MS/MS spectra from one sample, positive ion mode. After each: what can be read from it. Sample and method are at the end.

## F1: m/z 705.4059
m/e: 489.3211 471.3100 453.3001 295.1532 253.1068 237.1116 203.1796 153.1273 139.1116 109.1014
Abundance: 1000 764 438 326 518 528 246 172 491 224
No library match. No confident formula. By mass alone: 153.1273 C10H17O+, 139.1116 C9H15O+, 109.1014 C8H13+. Observed at 5.0 min.

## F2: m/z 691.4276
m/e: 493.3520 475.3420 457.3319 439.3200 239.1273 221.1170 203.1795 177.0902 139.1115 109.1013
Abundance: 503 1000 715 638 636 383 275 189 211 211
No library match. Candidate ion formulas, none certain: C36H59N4O9+ (88% of fragment height). By mass alone: 139.1115 C9H15O+, 109.1013 C8H13+. Observed at 5.0 min.

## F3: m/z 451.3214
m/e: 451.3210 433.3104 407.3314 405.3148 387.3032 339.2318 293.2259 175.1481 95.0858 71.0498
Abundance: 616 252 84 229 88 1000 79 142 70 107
Tentative composition C30H43O3+. Estimated probability 0.70. Observed at 5.6 min.
Peak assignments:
  71.0498: C4H7O+
  95.0858: C7H11+
  175.1481: C13H19+
  293.2259: C22H29+
  339.2318: C23H31O2+
  405.3148: C29H41O+
  407.3314: C29H43O+
  433.3104: C30H41O2+
  451.3210: C30H43O3+ (precursor)

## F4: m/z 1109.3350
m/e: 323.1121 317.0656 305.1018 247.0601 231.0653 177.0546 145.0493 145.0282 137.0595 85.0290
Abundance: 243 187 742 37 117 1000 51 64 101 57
Composition C50H61O28+; not identified further. Likely class: Flavonoids. A better scan would help confirm this. Estimated probability 0.91. Observed at 5.1 min.
Peak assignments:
  85.0290: C4H5O2+
  137.0595: C8H9O2+
  145.0282: C9H5O2+
  145.0493: C6H9O4+
  177.0546: C10H9O3+
  231.0653: C13H11O4+
  305.1018: C16H17O6+
  317.0656: C16H13O7+
  323.1121: C16H19O7+

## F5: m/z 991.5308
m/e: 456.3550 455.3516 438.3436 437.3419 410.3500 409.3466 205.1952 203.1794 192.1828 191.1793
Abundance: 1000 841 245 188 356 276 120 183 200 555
Composition C48H80NO20+; not identified further. What was isolated is the M+1 isotope of that ion. Estimated probability 0.96. Observed at 5.0 min.

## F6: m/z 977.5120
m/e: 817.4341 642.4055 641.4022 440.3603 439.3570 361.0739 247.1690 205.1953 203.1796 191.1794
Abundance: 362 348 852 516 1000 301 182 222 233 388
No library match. No confident formula. Observed at 5.9 min.

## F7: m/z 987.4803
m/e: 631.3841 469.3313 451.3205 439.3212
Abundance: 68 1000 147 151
Likely formula C48H74O21 ([M+H]+, ion C48H75O21+). Estimated probability 0.82. Observed at 5.2 min.
Peak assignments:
  439.3212: C29H43O3+
  451.3205: C30H43O3+
  469.3313: C30H45O4+
  631.3841: C36H55O9+

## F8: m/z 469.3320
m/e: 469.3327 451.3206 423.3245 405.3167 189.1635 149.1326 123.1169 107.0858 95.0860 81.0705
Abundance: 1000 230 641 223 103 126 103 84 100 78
Composition C30H45O4+; not identified further. Likely class: Prenol lipids. Estimated probability 1.00. Observed at 5.5 min.
Peak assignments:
  81.0705: C6H9+
  95.0860: C7H11+
  107.0858: C8H11+
  123.1169: C9H15+
  149.1326: C11H17+
  189.1635: C14H21+
  451.3206: C30H43O3+
  469.3327: C30H45O4+ (precursor)

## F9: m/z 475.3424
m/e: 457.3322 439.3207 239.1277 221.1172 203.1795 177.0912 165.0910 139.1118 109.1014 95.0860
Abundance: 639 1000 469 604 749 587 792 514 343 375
Tentative composition C29H47O5+. The call may need more than this one scan. Estimated probability 0.60. Observed at 4.9 min.
Peak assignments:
  95.0860: C7H11+
  109.1014: C8H13+
  139.1118: C9H15O+
  165.0910: C10H13O2+
  177.0912: C11H13O2+
  203.1795: C15H23+
  221.1172: C13H17O3+
  239.1277: C13H19O4+
  439.3207: C29H43O3+
  457.3322: C29H45O4+

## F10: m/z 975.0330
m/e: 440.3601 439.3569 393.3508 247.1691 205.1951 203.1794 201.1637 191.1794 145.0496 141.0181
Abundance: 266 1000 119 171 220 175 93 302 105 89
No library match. No confident formula. By mass alone: 145.0496 C6H9O4+, 141.0181 C6H5O4+. Observed at 6.0 min.

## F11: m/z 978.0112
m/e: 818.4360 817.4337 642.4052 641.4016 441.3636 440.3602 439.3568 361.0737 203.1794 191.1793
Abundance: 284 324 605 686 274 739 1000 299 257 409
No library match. No confident formula. Observed at 5.9 min.

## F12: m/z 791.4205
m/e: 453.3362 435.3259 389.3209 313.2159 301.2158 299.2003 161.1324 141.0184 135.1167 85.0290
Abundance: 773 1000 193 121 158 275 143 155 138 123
Tentative composition C42H63O14+. Estimated probability 0.69. Observed at 5.4 min.
Peak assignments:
  85.0290: C4H5O2+
  135.1167: C10H15+
  141.0184: C6H5O4+
  161.1324: C12H17+
  299.2003: C20H27O2+
  301.2158: C20H29O2+
  313.2159: C21H29O2+
  389.3209: C29H41+
  435.3259: C30H43O2+
  453.3362: C30H45O3+

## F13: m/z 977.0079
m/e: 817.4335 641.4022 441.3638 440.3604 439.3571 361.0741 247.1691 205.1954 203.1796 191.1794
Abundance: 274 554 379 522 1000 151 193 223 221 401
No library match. No confident formula. Observed at 5.9 min.

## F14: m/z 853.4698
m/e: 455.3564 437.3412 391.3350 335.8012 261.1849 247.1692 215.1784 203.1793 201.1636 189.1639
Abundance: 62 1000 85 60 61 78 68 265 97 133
Tentative composition C43H69N2O15+. This ion alone may not settle the call. Estimated probability 0.61. Observed at 5.4 min.
Peak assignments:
  189.1639: C14H21+
  201.1636: C15H21+
  203.1793: C15H23+
  247.1692: C16H23O2+
  261.1849: C17H25O2+
  391.3350: C29H43+
  437.3412: C30H45O2+

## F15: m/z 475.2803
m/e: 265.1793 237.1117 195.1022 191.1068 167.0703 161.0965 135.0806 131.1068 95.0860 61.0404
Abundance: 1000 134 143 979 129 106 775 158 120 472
Likely formula C26H38N2O6 ([M+H]+, ion C26H39N2O6+). Likely class: Benzene and substituted derivatives. Estimated probability 0.77. Observed at 6.3 min.
Chance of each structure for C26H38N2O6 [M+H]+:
  CCCCOCC(O)COc1ccc(C(C)(C)c2ccc(OCC(O)COC(=N)N)cc2)cc1 (in silico), p=0.11
  other, p=0.89
Peak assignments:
  95.0860: C7H11+
  131.1068: C7H15O2+
  135.0806: C9H11O+
  161.0965: C11H13O+
  167.0703: C9H11O3+
  191.1068: C12H15O2+
  195.1022: C11H15O3+
  237.1117: C13H17O4+
  265.1793: C16H25O3+

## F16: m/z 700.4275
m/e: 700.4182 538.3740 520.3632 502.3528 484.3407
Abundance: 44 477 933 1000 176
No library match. Candidate ion formulas, none certain: C36H62NO12+ (87% of fragment height). Assuming C36H62NO12+: assigned ions: 538.3740 C30H52NO7+, 520.3632 C30H50NO6+, 502.3528 C30H48NO5+. Mass differences fit C6H10O5 to 538.3740, C6H12O6 to 520.3632. Observed at 4.9 min.

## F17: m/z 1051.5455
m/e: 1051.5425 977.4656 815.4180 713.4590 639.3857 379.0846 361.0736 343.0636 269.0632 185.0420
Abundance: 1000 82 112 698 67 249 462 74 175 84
Likely formula C26H42O10 ([2M+Na]+, ion C52H84NaO20+). This ion alone may not settle the call. Estimated probability 0.74. Observed at 6.3 min.
Peak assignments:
  185.0420: C6H10NaO5+
  269.0632: C10H14NaO7+
  343.0636: C12H16NaO10+
  361.0736: C12H18NaO11+
  379.0846: C12H20NaO12+
  639.3857: C36H56NaO8+
  713.4590: C40H66NaO9+
  815.4180: C42H64NaO14+
  1051.5425: C52H84NaO20+ (precursor)

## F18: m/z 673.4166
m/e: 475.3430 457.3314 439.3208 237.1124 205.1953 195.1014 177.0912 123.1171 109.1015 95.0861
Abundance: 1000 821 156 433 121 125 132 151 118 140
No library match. Candidate ion formulas, none certain: C36H57N4O8+ (85% of fragment height). By mass alone: 123.1171 C9H15+, 109.1015 C8H13+. Observed at 6.4 min.

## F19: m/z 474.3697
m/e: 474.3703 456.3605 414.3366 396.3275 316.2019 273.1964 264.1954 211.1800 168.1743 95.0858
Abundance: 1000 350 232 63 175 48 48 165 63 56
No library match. No confident formula. Mass differences fit H2O to 456.3605. By mass alone: 168.1743 C11H22N+, 95.0858 C7H11+. Observed at 6.1 min.

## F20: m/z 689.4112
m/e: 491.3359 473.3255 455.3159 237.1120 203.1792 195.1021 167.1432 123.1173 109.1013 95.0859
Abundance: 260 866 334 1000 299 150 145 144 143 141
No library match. No confident formula. By mass alone: 167.1432 C11H19O+, 123.1173 C9H15+, 109.1013 C8H13+, 95.0859 C7H11+. Observed at 5.5 min.

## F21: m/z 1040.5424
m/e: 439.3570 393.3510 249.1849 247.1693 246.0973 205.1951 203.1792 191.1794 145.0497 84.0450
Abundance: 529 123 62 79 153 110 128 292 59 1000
Tentative composition C52H82NO20+. This ion alone may not settle the call. Estimated probability 0.78. Observed at 6.0 min.
Peak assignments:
  84.0450: C4H6NO+
  145.0497: C6H9O4+
  191.1794: C14H23+
  203.1792: C15H23+
  205.1951: C15H25+
  246.0973: C10H16NO6+
  247.1693: C16H23O2+
  249.1849: C16H25O2+
  393.3510: C29H45+
  439.3570: C30H47O2+

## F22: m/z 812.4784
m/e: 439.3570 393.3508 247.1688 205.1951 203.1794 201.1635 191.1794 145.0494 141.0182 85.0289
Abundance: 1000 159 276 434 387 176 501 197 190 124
[M+NH4]+ of C42H66O14; a weak lead is CC1(C)CCC2(C(=O)O)CCC3(C)C(=CCC4C5(C)CCC(OC6OC(CO)C(O)C(O)C6OC6OC(C(=O)O)C(O)C(O)C6O)C(C)(C)C5CCC43C)C2C1 or something close to it. Likely class: Prenol lipids. Estimated probability 0.52. Observed at 6.0 min.
Chance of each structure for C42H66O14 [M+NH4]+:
  Calendulaglycoside E, CC1(C)CCC2(C(=O)O)CCC3(C)C(=CCC4C5(C)CCC(OC6OC(C(=O)O)C(OC7OC(CO)C(O)C(O)C7O)C(O)C6O)C(C)(C)C5CCC43C)C2C1, p=0.07
  CC1(C)CCC2(C(=O)O)CCC3(C)C(=CCC4C5(C)CCC(OC6OC(CO)C(O)C(O)C6OC6OC(C(=O)O)C(O)C(O)C6O)C(C)(C)C5CCC43C)C2C1, p=0.04
  other, p=0.89
Peak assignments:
  85.0289: C4H5O2+
  141.0182: C6H5O4+
  145.0494: C6H9O4+
  191.1794: C14H23+
  201.1635: C15H21+
  203.1794: C15H23+
  205.1951: C15H25+
  247.1688: C16H23O2+
  393.3508: C29H45+
  439.3570: C30H47O2+

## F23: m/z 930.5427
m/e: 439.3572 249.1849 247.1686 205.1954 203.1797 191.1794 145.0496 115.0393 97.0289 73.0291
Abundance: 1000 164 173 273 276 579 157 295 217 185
[M+NH4]+ of C47H76O17; a weak lead is CC1(C)CCC2(C(=O)O)CCC3(C)C(=CCC4C5(C)CCC(OC6OC(COC7OCC(O)C(O)C7O)C(O)C(O)C6OC6OC(CO)C(O)C(O)C6O)C(C)(C)C5CCC43C)C2C1 or something close to it. Likely class: Prenol lipids. Estimated probability 0.53. Observed at 6.3 min.
Peak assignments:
  73.0291: C3H5O2+
  97.0289: C5H5O2+
  115.0393: C5H7O3+
  145.0496: C6H9O4+
  191.1794: C14H23+
  203.1797: C15H23+
  205.1954: C15H25+
  247.1686: C16H23O2+
  249.1849: C16H25O2+
  439.3572: C30H47O2+

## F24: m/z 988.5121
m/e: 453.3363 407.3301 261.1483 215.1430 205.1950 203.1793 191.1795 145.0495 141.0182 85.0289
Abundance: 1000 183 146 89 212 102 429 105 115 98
[M+NH4]+ of C48H74O20; probably CC1(C)CC2C3=CCC4C5(C)CCC(OC6OC(C(=O)O)C(O)C(O)C6OC6OC(CO)C(O)C(O)C6O)C(C)(C)C5CCC4(C)C3(C)C=CC2(C(=O)O)CC1OC1OC(CO)C(O)C(O)C1O or a near isomer. Estimated probability 0.77. Observed at 5.3 min.
Peak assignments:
  85.0289: C4H5O2+
  141.0182: C6H5O4+
  145.0495: C6H9O4+
  191.1795: C14H23+
  203.1793: C15H23+
  205.1950: C15H25+
  215.1430: C15H19O+
  261.1483: C16H21O3+
  407.3301: C29H43O+
  453.3363: C30H45O3+

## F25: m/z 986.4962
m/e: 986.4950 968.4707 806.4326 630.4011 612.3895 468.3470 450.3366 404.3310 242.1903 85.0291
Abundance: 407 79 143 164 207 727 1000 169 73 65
Tentative composition C48H76NO20+. This ion alone may not settle the call. Estimated probability 0.74. Observed at 5.6 min.
Peak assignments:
  85.0291: C4H5O2+
  242.1903: C17H24N+
  404.3310: C29H42N+
  450.3366: C30H44NO2+
  468.3470: C30H46NO3+
  612.3895: C36H54NO7+
  630.4011: C36H56NO8+
  806.4326: C42H64NO14+
  986.4950: C48H76NO20+ (precursor)

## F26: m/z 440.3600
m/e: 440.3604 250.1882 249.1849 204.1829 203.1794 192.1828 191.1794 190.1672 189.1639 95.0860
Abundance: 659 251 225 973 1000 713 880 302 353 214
Composition C30H47O2+; not identified further. What was isolated is the M+1 isotope of that ion. Estimated probability 0.98. Observed at 6.3 min.

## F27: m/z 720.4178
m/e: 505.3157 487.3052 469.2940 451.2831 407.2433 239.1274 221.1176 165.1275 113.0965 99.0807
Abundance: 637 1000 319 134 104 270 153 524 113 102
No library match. Candidate ion formulas, none certain: C39H59N3NaO8+ (97% of fragment height); C36H63KN3O9+ (97% of fragment height). By mass alone: 165.1275 C11H17O+, 113.0965 C7H13O+, 99.0807 C6H11O+. Observed at 4.9 min.

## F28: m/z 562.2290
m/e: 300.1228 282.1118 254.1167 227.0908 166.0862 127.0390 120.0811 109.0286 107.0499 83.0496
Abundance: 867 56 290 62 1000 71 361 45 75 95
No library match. No confident formula. By mass alone: 166.0862 C9H12NO2+, 127.0390 C6H7O3+, 120.0811 C8H10N+, 83.0496 C5H7O+. Often a marker: 120.0811 (phenylalanine immonium); isomers are possible. Observed at 5.0 min.

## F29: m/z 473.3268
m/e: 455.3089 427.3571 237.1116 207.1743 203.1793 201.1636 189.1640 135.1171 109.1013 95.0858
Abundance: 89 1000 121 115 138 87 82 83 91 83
Tentative composition C29H45O5+. This ion alone may not settle the call. Some main peaks are unassigned, so the spectrum may be mixed. Observed at 5.6 min.

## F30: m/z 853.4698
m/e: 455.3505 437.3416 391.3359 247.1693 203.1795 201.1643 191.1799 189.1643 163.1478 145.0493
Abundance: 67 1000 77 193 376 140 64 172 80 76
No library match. No confident formula. By mass alone: 163.1478 C12H19+, 145.0493 C6H9O4+. Observed at 6.1 min.

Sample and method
Sample origin: Praecereus saxicola
Mass spectrometer: Orbitrap Fusion
Material: leaf
Setting: botanical garden, adult live plants
Dataset: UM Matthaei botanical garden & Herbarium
